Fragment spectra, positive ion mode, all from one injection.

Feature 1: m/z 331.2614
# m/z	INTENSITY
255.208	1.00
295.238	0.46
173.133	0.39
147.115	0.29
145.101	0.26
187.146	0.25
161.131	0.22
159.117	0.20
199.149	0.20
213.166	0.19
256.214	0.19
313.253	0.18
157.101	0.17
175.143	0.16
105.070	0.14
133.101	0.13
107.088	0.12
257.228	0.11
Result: Likely formula C22H34O2 ([M+H]+, ion C22H35O2+). Class: Steroids and steroid derivatives. Confidence 0.82. It comes off at 330 s.
Peak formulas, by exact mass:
- 105.070 C8H9+
- 133.101 C10H13+
- 145.101 C11H13+
- 147.115 C11H15+
- 157.101 C12H13+
- 159.117 C12H15+
- 161.131 C12H17+
- 173.133 C13H17+
- 199.149 C15H19+
- 213.166 C16H21+
- 255.208 C19H27+
- 257.228 C19H29+
- 313.253 C22H33O+
Candidates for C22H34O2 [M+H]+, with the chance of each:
- CC(C=O)C1CCC2C3CC=C4CC(O)CCC4(C)C3CCC12C (0.28)
- CC(C=O)C1CCC2C3CC(O)C45CC4CCC5(C)C3CCC12C (0.04)
- other (0.68)

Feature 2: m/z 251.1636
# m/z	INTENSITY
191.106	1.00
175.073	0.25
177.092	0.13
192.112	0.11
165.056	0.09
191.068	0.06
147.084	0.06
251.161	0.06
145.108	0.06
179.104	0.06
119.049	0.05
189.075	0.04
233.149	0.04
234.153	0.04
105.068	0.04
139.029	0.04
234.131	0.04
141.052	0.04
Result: Likely formula C15H22O3 ([M+H]+, ion C15H23O3+). Confidence 0.83. It comes off at 334 s.
Peak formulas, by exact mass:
- 119.049 C8H7O+
- 165.056 C9H9O3+
- 177.092 C11H13O2+
- 191.106 C12H15O2+
- 251.161 C15H23O3+ (precursor)

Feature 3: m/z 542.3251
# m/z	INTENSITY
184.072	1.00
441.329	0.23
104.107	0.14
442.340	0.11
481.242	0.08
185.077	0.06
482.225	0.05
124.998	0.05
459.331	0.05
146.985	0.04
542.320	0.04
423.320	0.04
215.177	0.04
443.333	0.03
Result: Likely formula C28H48NO7P ([M+H]+, ion C28H49NO7P+). Class: Glycerophospholipids. Confidence 0.91. It comes off at 335 s.
Peak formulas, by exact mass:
- 104.107 C5H14NO+
- 124.998 C2H6O4P+
- 146.985 C4H4O4P+
- 184.072 C5H15NO4P+
- 442.340 C25H49NO3P+
- 542.320 C28H49NO7P+ (precursor)

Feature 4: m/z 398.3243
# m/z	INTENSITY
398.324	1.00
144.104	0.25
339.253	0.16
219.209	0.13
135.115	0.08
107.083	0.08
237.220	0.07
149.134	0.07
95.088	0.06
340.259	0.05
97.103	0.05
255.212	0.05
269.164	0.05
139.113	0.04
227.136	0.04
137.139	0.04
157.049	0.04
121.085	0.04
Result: Tentative composition C23H44NO4+. It comes off at 338 s.

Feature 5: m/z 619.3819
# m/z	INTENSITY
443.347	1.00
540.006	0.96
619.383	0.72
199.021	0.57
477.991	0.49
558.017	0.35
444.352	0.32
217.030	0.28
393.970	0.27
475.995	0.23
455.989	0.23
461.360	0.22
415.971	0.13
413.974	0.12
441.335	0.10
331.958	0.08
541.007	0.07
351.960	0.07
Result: Tentative composition C33H56NaO9+. Much of the strong signal is not assigned to this ion. It comes off at 341 s.

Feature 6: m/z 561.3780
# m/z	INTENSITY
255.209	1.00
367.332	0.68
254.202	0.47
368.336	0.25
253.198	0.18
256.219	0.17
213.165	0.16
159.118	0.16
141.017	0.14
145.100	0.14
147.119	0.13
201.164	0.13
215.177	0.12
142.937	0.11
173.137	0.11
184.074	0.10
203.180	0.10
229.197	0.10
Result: Tentative composition C33H53O7+. Confidence 0.66. It comes off at 341 s.
Peak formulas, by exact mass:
- 141.017 C6H5O4+
- 145.100 C11H13+
- 201.164 C15H21+
- 203.180 C15H23+
- 213.165 C16H21+
- 229.197 C17H25+
- 255.209 C19H27+
Candidates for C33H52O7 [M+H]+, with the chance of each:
- Vitamin D3 glucosiduronate, C=C1CCC(OC2OC(C(=O)O)C(O)C(O)C2O)CC1=CC=C1CCCC2(C)C1CCC2C(C)CCCC(C)C (0.29)
- other (0.71)

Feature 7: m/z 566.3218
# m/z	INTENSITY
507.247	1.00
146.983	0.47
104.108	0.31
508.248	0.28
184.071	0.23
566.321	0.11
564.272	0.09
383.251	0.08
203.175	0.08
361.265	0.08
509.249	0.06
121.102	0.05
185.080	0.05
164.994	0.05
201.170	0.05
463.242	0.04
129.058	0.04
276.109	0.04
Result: Tentative composition C28H50NNaO7P+. Another ion of the same compound would help confirm this. Confidence 0.66. It comes off at 344 s.
Peak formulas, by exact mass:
- 104.108 C5H14NO+
- 121.102 C9H13+
- 185.080 C9H13O4+
- 507.247 C25H41NaO7P+
- 566.321 C28H50NNaO7P+ (precursor)

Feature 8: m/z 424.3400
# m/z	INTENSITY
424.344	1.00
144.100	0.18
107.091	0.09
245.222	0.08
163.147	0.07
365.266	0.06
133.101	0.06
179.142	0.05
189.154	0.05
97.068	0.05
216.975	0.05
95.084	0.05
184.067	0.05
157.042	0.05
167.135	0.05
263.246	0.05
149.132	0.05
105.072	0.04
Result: Tentative composition C25H46NO4+. This scan alone may not settle the call. It comes off at 348 s.

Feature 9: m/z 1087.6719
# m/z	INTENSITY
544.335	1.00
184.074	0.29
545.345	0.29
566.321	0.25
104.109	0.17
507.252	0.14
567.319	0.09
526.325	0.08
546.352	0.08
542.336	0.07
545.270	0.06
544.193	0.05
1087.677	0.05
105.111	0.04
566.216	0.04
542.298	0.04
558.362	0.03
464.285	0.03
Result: Composition C56H101N2O14P2+; not identified further. Much of the strong signal is not assigned to this ion. It comes off at 349 s.

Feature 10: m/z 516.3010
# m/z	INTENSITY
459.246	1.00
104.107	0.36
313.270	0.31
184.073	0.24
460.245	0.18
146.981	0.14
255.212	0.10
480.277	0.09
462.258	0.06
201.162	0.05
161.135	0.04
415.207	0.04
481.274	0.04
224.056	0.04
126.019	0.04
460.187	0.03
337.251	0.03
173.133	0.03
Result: Tentative composition C26H46NO7S+. This scan alone may not settle the call. It comes off at 352 s.

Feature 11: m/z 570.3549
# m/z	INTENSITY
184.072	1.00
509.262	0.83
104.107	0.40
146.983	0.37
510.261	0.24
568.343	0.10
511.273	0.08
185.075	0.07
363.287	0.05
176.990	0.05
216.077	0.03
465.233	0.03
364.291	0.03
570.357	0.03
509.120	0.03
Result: Likely formula C30H52NO7P ([M+H]+, ion C30H53NO7P+). Class: Glycerophospholipids. This scan alone may not settle the call. Confidence 0.88. It comes off at 356 s.
Peak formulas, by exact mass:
- 104.107 C5H14NO+
- 146.983 C4H4O4P+
- 184.072 C5H15NO4P+
- 363.287 C23H39O3+
- 570.357 C30H53NO7P+ (precursor)

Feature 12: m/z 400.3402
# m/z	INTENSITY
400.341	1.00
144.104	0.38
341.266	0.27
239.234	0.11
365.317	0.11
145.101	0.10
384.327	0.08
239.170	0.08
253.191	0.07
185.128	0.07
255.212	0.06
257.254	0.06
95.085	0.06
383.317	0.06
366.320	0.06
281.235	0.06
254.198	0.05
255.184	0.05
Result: Tentative composition C23H46NO4+. It comes off at 357 s.

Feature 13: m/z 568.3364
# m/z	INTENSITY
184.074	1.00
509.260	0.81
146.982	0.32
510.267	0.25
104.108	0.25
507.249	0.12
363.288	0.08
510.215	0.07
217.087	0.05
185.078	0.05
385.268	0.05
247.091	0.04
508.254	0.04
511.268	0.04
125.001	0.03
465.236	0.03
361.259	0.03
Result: Tentative composition C28H52NNaO7P+. Class: Glycerophospholipids. Confidence 0.74. It comes off at 357 s.
Peak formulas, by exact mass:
- 104.108 C5H14NO+
- 146.982 C2H5NaO4P+
- 217.087 C13H13O3+
- 509.260 C25H43NaO7P+

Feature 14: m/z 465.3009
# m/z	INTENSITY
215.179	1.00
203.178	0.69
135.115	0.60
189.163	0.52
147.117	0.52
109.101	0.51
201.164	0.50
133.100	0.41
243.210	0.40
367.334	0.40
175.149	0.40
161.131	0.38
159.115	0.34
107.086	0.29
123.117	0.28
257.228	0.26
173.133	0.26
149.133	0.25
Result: Likely formula C27H48O6S ([M+H-2H2O]+, ion C27H45O4S+). Class: Steroids and steroid derivatives. Confidence 0.87. It comes off at 367 s.
Peak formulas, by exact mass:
- 107.086 C8H11+
- 109.101 C8H13+
- 123.117 C9H15+
- 133.100 C10H13+
- 147.117 C11H15+
- 149.133 C11H17+
- 161.131 C12H17+
- 173.133 C13H17+
- 175.149 C13H19+
- 189.163 C14H21+
- 201.164 C15H21+
- 203.178 C15H23+
- 215.179 C16H23+
- 243.210 C18H27+
- 367.334 C27H43+
Candidates, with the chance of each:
- CC(CCCC(C)C1CCC2C3C(O)CC4CC(O)CCC4(C)C3CCC12C)COS(=O)(=O)O as [M+H-2H2O]+ (in silico) (0.10)
- CC(C)=CCCC(C)C1CCC2C3CC=C4CC(OS(=O)(=O)O)CCC4(C)C3CCC12C as [M+H]+ (0.07)
- CC(C)C(CCC(C)C1CCC2C3C(O)CC4CC(O)CCC4(C)C3CCC12C)OS(=O)(=O)O as [M+H-2H2O]+ (0.05)
- other (0.78)

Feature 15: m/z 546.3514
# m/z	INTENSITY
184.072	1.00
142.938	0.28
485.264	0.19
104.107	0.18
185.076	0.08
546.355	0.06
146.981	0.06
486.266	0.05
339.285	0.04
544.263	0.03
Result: Composition C26H54NNaO7P+; not identified further. Class: Glycerophospholipids. This scan alone may not settle the call. Confidence 0.98. It comes off at 368 s.
Peak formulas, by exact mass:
- 104.107 C5H14NO+
- 146.981 C2H5NaO4P+
- 339.285 C19H40NaO3+
- 546.355 C26H54NNaO7P+ (precursor)

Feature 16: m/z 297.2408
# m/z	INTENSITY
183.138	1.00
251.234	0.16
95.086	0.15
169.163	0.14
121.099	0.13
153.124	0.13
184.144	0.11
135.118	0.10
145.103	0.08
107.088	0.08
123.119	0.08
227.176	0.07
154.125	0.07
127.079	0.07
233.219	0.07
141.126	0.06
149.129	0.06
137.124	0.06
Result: Likely formula C18H32O3 ([M+H]+, ion C18H33O3+). Confidence 0.79. It comes off at 388 s.
Peak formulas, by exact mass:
- 95.086 C7H11+
- 135.118 C10H15+
- 141.126 C9H17O+
- 183.138 C11H19O2+
- 251.234 C17H31O+

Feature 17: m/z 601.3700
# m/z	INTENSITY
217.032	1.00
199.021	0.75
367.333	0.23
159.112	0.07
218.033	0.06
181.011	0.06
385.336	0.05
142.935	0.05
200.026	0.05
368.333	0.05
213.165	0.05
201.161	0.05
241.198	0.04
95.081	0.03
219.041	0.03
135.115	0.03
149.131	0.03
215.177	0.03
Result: Likely formula C33H54O8 ([M+Na]+, ion C33H54NaO8+). Class: Steroids and steroid derivatives. Confidence 0.89. It comes off at 396 s.
Peak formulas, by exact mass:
- 181.011 C6H6NaO5+
- 199.021 C6H8NaO6+
- 213.165 C16H21+
- 217.032 C6H10NaO7+

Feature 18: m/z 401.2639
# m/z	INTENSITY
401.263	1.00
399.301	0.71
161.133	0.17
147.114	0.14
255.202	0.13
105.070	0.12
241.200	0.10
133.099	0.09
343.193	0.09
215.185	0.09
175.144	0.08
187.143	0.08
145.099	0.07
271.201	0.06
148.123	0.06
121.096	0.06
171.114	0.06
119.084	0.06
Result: Low-mass fragments fit 105.070 C8H9+. It comes off at 412 s.

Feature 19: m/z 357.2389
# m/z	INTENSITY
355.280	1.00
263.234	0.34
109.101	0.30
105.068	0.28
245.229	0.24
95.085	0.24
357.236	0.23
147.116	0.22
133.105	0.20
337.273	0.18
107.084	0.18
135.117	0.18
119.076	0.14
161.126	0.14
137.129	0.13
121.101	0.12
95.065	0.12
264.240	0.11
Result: Tentative composition C23H33O3+. This scan alone may not settle the call. Much of the strong signal is not assigned to this ion. It comes off at 413 s.

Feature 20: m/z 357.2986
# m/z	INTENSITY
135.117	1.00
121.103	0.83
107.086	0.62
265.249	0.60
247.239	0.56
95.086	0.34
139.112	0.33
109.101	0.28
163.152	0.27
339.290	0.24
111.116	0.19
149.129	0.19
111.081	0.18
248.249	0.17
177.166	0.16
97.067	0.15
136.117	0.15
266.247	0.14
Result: Likely formula C21H40O4 ([M+H]+, ion C21H41O4+). It comes off at 436 s.

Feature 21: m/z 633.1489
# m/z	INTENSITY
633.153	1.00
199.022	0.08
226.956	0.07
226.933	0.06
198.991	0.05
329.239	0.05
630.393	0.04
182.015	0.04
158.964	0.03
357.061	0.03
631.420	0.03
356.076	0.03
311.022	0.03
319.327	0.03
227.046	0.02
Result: Reads as siloxane background ion. This scan alone may not settle the call. Confidence 0.93. It comes off at 489 s.

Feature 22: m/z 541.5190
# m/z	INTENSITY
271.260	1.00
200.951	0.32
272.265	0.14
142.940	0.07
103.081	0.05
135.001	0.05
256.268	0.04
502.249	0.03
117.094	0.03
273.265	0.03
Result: Tentative composition C34H69O4+. Another ion of the same compound would help confirm this. Much of the strong signal is not assigned to this ion. It comes off at 500 s.

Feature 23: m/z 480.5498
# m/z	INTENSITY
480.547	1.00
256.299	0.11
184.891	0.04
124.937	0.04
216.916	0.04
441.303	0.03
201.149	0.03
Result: Tentative composition C33H70N+. It comes off at 508 s.

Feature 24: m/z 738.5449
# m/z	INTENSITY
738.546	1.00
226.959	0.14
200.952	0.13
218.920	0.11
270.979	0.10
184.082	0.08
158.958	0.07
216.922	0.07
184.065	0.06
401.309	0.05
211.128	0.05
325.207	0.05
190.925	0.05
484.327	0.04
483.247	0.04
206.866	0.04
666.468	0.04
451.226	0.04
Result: Tentative composition C42H77NO7P+. This scan alone may not settle the call. It comes off at 510 s.

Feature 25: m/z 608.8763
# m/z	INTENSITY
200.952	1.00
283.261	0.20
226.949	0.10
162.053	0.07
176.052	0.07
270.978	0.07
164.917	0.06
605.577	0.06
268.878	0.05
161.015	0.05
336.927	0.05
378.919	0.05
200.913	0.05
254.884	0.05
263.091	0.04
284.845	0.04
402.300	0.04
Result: Reads as inorganic or metal-containing ion. Confidence 0.80. It comes off at 513 s.

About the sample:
Source given for the study: animalia
Mass spectrometer: maXis
Preparation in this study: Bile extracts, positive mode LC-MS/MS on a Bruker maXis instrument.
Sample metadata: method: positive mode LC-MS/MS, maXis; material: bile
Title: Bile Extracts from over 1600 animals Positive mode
Keywords: Bile Acids, Animals, Bile Salts
